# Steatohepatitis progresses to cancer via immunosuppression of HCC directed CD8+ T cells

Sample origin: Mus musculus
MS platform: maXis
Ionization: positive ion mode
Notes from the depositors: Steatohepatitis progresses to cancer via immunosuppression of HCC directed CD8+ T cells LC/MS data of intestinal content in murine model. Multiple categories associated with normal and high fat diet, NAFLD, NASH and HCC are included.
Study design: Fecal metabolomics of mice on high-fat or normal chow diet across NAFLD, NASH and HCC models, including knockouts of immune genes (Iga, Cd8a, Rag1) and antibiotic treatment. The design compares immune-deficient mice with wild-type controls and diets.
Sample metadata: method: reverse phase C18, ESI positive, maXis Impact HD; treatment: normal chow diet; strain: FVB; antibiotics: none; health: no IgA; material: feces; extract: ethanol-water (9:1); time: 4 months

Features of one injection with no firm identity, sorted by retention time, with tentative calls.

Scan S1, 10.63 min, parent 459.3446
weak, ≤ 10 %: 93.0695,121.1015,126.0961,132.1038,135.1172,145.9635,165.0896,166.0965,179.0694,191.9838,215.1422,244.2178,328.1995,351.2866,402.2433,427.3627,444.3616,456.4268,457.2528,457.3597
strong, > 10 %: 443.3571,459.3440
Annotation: Small ions: 135.1172 C10H15+, 121.1015 C9H13+, 93.0695 C7H9+. Formula: undetermined. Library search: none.

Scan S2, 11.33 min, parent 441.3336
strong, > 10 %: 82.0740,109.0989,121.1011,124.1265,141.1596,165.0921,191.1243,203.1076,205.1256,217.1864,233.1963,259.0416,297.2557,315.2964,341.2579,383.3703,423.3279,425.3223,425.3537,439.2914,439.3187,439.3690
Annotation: Small ions: 121.1011 C9H13+. Formula: undetermined. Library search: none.

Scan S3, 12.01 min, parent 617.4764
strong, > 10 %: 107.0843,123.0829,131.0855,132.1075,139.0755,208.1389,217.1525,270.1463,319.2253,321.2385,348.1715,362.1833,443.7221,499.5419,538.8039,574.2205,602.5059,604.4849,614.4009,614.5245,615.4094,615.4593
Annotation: Small ions: 139.0755 C8H11O2+, 131.0855 C10H11+. Formula: undetermined. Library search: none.

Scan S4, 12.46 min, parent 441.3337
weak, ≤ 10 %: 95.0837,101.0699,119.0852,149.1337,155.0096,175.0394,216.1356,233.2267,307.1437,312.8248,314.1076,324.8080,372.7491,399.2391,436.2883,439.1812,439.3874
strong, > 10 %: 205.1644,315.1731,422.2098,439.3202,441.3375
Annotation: Small ions: 119.0852 C9H11+. Formula: undetermined. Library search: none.

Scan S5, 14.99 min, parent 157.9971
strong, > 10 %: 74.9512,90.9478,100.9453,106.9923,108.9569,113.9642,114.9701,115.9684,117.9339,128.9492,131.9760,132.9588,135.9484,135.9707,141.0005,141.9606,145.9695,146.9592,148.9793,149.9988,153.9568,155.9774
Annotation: Reads as inorganic or metal-containing ion.
